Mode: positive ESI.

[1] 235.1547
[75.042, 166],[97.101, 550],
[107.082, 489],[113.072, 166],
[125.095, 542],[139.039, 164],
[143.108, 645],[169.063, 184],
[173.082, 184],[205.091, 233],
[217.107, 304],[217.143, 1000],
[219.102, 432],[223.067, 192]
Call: Composition C11H23O5+; not identified further. A better scan would help confirm this. Elutes at 2.7 min.

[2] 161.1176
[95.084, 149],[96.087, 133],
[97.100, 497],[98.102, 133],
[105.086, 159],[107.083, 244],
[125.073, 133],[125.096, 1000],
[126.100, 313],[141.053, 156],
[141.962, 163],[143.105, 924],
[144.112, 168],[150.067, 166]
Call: Best ion formula, uncertain: C8H17O3+. Elutes at 2.8 min.

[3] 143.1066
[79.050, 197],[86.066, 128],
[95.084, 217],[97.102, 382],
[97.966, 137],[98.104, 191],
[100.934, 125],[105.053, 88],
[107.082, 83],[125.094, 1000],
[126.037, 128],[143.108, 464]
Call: Composition C8H15O2+; not identified further. A better scan would help confirm this. Elutes at 2.8 min.

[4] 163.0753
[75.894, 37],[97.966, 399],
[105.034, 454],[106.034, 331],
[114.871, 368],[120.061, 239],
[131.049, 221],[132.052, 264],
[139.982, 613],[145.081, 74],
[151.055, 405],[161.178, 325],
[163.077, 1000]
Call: Composition C10H11O2+; not identified further. A better scan would help confirm this. Much of the strong signal is not assigned to this ion. Elutes at 2.8 min.

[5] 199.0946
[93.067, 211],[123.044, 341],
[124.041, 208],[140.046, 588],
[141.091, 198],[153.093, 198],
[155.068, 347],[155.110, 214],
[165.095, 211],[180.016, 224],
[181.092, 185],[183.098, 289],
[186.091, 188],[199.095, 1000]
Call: No confident match or formula. Elutes at 2.9 min.

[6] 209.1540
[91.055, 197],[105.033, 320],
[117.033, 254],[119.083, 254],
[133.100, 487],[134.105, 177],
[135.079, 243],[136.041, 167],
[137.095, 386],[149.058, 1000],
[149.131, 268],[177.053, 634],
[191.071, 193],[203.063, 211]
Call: Composition C13H21O2+; not identified further. A better scan would help confirm this. Much of the strong signal is not assigned to this ion. Elutes at 3.1 min.

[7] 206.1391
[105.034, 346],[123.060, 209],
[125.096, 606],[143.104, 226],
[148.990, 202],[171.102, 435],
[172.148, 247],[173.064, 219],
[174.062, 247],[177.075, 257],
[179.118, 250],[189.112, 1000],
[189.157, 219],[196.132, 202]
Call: Best ion formula, uncertain: C9H20NO4+. Elutes at 3.2 min.

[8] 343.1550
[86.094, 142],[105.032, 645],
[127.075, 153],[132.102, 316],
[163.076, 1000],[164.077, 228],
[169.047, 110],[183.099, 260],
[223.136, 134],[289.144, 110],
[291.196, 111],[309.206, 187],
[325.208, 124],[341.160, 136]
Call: Tentatively Di(propylene glycol) dibenzoate, CC(COCC(C)OC(=O)c1ccccc1)OC(=O)c1ccccc1 or a related isomer (C20H22O5, [M+H]+). Elutes at 3.4 min.

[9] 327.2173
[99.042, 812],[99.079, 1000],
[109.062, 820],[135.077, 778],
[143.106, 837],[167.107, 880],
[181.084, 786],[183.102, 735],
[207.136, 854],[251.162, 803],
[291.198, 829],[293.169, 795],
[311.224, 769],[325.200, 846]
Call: Best ion formula, uncertain: C18H31O5+. A better scan would help confirm this. Much of the strong signal is not assigned to this ion. Elutes at 3.4 min.

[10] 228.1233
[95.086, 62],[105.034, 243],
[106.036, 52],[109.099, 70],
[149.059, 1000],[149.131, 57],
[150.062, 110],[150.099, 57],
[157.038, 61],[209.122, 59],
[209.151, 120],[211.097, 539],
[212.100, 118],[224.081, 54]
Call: Composition C11H18NO4+; not identified further. A better scan would help confirm this. Elutes at 3.5 min.

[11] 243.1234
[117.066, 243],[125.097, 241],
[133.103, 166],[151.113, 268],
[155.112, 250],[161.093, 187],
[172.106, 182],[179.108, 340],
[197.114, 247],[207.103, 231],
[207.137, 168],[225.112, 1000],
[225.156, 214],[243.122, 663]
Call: Mass differences fit H2O to 225.112, 2 H2O to 207.103, CH2O2 + H2O to 179.108. By mass alone: 133.103 C10H13+. Elutes at 3.6 min.

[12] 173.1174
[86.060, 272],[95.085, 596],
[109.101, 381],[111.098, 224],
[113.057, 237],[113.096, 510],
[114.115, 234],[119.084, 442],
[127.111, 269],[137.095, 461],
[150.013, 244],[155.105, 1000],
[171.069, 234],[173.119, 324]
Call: Best ion formula, uncertain: C9H17O3+. Elutes at 3.6 min.

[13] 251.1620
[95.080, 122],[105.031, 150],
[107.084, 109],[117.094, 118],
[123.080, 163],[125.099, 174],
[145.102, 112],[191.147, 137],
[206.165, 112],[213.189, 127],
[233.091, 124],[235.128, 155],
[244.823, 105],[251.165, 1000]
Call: Unknown. Elutes at 3.9 min.

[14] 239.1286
[105.033, 464] = C7H5O+,[163.076, 1000] = C10H11O2+ (loss of C3H8O2),
[164.080, 141]
Call: Ion C13H19O4+, likely [M+H]+ of C13H18O4; structure open. A better scan would help confirm this. Elutes at 4.0 min.
Possible structures for C13H18O4 [M+H]+ (probability): 1-(2-hydroxypropoxy)propan-2-yl benzoate, CC(O)COCC(C)OC(=O)c1ccccc1: 0.30; 3-(3-hydroxypropoxy)propyl benzoate, O=C(OCCCOCCCO)c1ccccc1: 0.11; 2-(2-hydroxypropoxy)propyl benzoate, CC(O)COC(C)COC(=O)c1ccccc1: 0.05; 1-(1-hydroxypropan-2-yloxy)propan-2-yl benzoate, CC(CO)OCC(C)OC(=O)c1ccccc1: 0.05; 2-(1-hydroxypropan-2-yloxy)propyl benzoate, CC(CO)OC(C)COC(=O)c1ccccc1: 0.03; other: 0.46

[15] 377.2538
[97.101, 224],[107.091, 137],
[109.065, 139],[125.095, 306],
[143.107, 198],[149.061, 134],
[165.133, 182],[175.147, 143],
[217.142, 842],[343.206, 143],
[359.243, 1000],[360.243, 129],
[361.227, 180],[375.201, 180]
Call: Best ion formula, uncertain: C19H37O7+. A better scan would help confirm this. Elutes at 4.1 min.

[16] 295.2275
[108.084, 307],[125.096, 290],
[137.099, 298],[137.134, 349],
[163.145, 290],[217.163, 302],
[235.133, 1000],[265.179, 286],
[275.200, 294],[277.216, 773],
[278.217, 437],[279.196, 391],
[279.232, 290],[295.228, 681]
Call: Composition C18H31O3+; not identified further. A better scan would help confirm this. Much of the strong signal is not assigned to this ion. Elutes at 4.3 min.

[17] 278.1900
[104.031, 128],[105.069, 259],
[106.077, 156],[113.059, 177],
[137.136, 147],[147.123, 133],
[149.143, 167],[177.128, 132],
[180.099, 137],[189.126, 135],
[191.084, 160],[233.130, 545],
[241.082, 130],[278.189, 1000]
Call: Mass differences fit C2H7N to 233.130. Elutes at 4.9 min.

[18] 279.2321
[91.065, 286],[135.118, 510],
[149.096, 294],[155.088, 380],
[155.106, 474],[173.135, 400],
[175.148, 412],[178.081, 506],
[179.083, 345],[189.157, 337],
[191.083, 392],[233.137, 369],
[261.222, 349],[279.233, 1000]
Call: Composition C18H31O2+; not identified further. A better scan would help confirm this. Elutes at 4.9 min.

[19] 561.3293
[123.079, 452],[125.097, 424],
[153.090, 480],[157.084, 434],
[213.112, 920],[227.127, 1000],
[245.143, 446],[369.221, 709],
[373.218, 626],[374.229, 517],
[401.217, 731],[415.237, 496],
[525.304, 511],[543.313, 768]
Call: Best ion formula, uncertain: C28H49O11+. A better scan would help confirm this. Elutes at 5.1 min.

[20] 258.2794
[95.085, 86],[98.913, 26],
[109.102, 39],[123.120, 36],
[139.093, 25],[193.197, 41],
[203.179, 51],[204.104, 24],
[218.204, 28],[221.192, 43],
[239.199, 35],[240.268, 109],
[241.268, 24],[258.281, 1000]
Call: Mass differences fit H2O to 240.268. Elutes at 5.7 min.

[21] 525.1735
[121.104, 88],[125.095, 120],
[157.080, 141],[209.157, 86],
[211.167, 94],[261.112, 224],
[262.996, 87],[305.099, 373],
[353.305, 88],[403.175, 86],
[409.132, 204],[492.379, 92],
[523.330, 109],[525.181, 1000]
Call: No annotation. Elutes at 5.7 min.

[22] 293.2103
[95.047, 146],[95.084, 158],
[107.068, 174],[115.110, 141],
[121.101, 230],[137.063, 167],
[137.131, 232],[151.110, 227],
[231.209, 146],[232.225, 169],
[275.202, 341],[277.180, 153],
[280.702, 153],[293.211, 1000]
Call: Best ion formula, uncertain: C18H29O3+. A better scan would help confirm this. Much of the strong signal is not assigned to this ion. Elutes at 5.8 min.

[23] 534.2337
[105.033, 154] = C7H5O+,[113.055, 76],
[149.059, 1000] = C9H9O2+,[150.063, 286],
[191.144, 84] = C13H19O+,[193.086, 146] = C11H13O3+,
[227.128, 65] = C12H19O4+,[307.119, 366] = C16H19O6+,
[307.188, 64],[351.143, 118] = C18H23O7+,
[497.311, 78],[531.362, 176],
[532.363, 102],[534.235, 119] = precursor
Call: Ion C27H36NO10+, likely [M+NH4]+ of C27H32O10; structure open. A better scan would help confirm this. Elutes at 5.9 min.
Possible structures for C27H32O10 [M+NH4]+ (probability): O=C(CCCC(=O)OCCOCCOC(=O)c1ccccc1)OCCOCCOC(=O)c1ccccc1 (in silico): 0.14; other: 0.86

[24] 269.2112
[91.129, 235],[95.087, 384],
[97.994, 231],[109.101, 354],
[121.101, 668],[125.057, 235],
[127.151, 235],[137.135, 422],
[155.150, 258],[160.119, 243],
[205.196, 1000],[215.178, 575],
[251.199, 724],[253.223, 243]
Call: Mass differences fit 3 H2O to 215.178, CH2O2 + H2O to 205.196. By mass alone: 137.135 C10H17+, 127.151 C9H19+, 95.087 C7H11+. Elutes at 6.1 min.

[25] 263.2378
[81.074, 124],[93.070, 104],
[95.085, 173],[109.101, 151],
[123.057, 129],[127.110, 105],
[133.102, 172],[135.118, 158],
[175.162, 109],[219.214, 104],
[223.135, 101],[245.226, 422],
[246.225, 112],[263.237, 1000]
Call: Composition C18H31O+; not identified further. Elutes at 6.2 min.

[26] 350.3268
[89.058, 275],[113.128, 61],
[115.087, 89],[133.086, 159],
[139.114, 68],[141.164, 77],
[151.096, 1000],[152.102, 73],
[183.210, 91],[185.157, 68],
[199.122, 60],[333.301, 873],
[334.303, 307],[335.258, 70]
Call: Best ion formula, uncertain: C19H44NO4+. A better scan would help confirm this. Elutes at 6.9 min.

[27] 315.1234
[90.057, 143],[105.032, 167],
[109.099, 62],[132.100, 95],
[133.105, 56],[143.086, 45] = C11H11+,
[149.060, 1000] = C9H9O2+,[150.064, 93],
[175.146, 45],[254.209, 70],
[272.219, 50],[281.251, 59],
[297.257, 59],[313.367, 268]
Call: Tentatively Diethylene glycol dibenzoate, O=C(OCCOCCOC(=O)c1ccccc1)c1ccccc1 (C18H18O5, [M+H]+). Elutes at 7.1 min.
Possible structures for C18H18O5 [M+H]+ (probability): Diethylene glycol dibenzoate, O=C(OCCOCCOC(=O)c1ccccc1)c1ccccc1: 0.54; other: 0.46

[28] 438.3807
[89.060, 137],[111.115, 94],
[133.086, 390],[175.147, 117],
[177.115, 155],[191.178, 91],
[239.150, 313] = C10H23O6+,[240.152, 142],
[399.361, 110],[421.352, 1000] = C23H49O6+ (loss of NH3),
[422.357, 318],[423.251, 104],
[436.306, 99],[438.382, 159] = precursor
Call: Best ion formula, uncertain: C23H52NO6+. This spectrum alone may not be enough to confirm it. Elutes at 7.2 min.
Possible structures for C23H48O6 [M+NH4]+ (probability): 2-[2-[2-[2-(2-tridecoxyethoxy)ethoxy]ethoxy]ethoxy]ethanol, CCCCCCCCCCCCCOCCOCCOCCOCCOCCO: 0.16; other: 0.84

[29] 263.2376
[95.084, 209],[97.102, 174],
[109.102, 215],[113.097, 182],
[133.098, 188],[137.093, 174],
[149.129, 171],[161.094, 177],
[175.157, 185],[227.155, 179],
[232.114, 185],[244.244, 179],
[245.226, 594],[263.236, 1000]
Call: Best ion formula, uncertain: C18H31O+. Much of the strong signal is not assigned to this ion. Elutes at 7.4 min.

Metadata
Source: Homo sapiens
Instrument: maXis
Preparation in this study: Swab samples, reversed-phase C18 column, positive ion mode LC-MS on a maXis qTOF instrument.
Method: C18 column, positive mode, maXis
Material: skin swab, head
Project: Surferbiome Morocco
Keywords: surferbiome, americangut
Repository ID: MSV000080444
